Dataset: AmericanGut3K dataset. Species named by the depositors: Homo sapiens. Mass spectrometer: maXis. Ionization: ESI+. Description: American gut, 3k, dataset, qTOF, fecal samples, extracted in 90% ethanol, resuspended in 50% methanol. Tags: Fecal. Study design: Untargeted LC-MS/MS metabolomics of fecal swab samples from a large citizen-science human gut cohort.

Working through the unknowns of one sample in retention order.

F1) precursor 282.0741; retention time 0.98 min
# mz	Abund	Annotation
282.0764	100	precursor
266.0476	4
238.0865	73	C15H12NO2+ loss of CO2
211.0581	6
210.0897	11	C14H12NO+ loss of C2O3
210.0553	17	C13H8NO2+ loss of C3H4O2
202.1474	4
195.0639	9
194.0617	4
192.8878	4
185.9341	4
182.0575	35
89.0573	5
85.1006	4
-> Likely formula C16H11NO4 ([M+H]+, ion C16H12NO4+). A better scan would help confirm this.

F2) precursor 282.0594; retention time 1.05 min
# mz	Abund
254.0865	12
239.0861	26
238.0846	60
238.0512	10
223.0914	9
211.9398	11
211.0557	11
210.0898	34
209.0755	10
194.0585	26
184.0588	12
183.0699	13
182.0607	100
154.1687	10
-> Tentative formulas, best first: C16H12NO2S+ (score 0.15, explains 36%). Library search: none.

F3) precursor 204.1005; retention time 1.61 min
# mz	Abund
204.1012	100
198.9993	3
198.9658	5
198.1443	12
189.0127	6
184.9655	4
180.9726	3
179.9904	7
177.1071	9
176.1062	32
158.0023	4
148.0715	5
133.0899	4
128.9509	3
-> Best ion formula, uncertain: C12H14NO2+. A better scan would help confirm this.

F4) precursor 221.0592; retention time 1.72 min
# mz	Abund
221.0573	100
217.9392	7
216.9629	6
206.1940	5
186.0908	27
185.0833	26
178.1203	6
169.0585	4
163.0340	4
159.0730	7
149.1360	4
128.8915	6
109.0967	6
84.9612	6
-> Composition C10H10ClN4+; not identified further. A better scan would help confirm this.

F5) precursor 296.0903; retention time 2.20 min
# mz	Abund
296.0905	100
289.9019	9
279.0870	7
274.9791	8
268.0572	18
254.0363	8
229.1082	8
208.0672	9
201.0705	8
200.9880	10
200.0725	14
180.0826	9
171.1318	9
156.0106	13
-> Best ion formula, uncertain: C17H14NO4+. A better scan would help confirm this.

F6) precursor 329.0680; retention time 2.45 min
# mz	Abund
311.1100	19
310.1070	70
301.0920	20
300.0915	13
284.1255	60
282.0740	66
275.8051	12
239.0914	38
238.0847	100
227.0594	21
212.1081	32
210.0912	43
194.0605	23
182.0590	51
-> Best ion formula, uncertain: C13H14N4NaO3S+. This ion alone may not settle the call.

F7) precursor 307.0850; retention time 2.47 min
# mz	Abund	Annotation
307.0838	100	precursor
305.1593	3
241.1053	5
213.1191	2
212.1048	3	C12H12N4+•
204.0443	22	C6H10N3O3S+
197.0790	3	C8H11N3O3+•
186.0309	6	C11H6O3+•
184.0045	4	C5H4N4O2S+•
148.0502	11	C7H6N3O+
136.0371	2	C5H4N4O+•
124.0849	20
123.0771	5
122.0677	4
-> Tentatively Cc1cc(C)nc(NS(=O)(=O)c2ccc(NC=O)cc2)n1 (C13H14N4O3S, [M+H]+). Likely class: Benzene and substituted derivatives.
Ranked candidates for C13H14N4O3S [M+H]+: Cc1cc(C)nc(NS(=O)(=O)c2ccc(NC=O)cc2)n1: 0.69; something else: 0.31

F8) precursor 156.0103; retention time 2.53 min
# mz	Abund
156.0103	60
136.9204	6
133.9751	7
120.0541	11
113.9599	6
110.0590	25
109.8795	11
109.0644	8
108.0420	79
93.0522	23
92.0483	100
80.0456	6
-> Best ion formula, uncertain: C6H6NO2S+. A better scan would help confirm this.

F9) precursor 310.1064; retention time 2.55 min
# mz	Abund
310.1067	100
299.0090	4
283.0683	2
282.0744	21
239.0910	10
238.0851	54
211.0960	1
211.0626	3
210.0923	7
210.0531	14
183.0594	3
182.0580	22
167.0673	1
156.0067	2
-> Mass differences fit C2H4 to 282.0744. Tentative formulas, best first: C10H20N3O6S+ (score 0.16, explains 75%). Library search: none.

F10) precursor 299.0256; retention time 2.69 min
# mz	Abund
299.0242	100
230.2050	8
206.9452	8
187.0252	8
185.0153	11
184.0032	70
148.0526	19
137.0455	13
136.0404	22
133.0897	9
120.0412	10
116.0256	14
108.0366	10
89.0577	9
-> Composition C10H11N4O3S2+; not identified further. A better scan would help confirm this.

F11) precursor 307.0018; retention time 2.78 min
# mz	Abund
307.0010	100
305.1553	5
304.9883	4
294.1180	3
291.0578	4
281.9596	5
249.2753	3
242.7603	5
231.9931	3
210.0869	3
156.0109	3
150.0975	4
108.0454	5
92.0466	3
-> Composition C10H9ClN4NaO2S+; not identified further. This ion alone may not settle the call.

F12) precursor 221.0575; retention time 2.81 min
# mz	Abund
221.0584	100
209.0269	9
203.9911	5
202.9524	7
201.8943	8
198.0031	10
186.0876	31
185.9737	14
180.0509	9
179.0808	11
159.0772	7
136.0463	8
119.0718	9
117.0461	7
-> Composition C10H10ClN4+; not identified further. A better scan would help confirm this.

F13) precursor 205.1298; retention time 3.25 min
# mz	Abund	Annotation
205.1295	100	precursor
196.1340	3
183.0179	2
179.1242	2
178.1189	15	C9H17NNaO+ loss of HCN
170.0826	4
165.1135	3	C10H15NO+•
161.9977	3
115.9566	2
93.0682	3
85.0644	3	C5H9O+
-> Best ion formula, uncertain: C10H18N2NaO+. A better scan would help confirm this.

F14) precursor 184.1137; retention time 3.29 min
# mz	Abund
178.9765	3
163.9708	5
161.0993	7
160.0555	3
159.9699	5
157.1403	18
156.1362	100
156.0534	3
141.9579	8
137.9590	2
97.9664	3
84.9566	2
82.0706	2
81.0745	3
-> Reads as inorganic or metal-containing ion. A better scan would help confirm this.

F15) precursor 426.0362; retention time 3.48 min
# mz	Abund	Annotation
426.0367	100	precursor
385.0448	51
370.0265	11
361.0020	12
329.0255	14	C10H11N5O4S2+•
313.0069	13
312.0385	12
311.0151	57	C12H11N2O4S2+
249.0492	11
247.0536	28	C12H11N2O2S+
156.0788	11
156.0124	43
116.0263	9
116.0138	9
-> Likely formula C15H15N5O4S3 ([M+H]+, ion C15H16N5O4S3+). A better scan would help confirm this.
Ranked candidates for C15H15N5O4S3 [M+H]+: Cc1nnc(NS(=O)(=O)c2ccc(NS(=O)(=O)c3ccc(N)cc3)cc2)s1 (in silico): 0.16; something else: 0.84
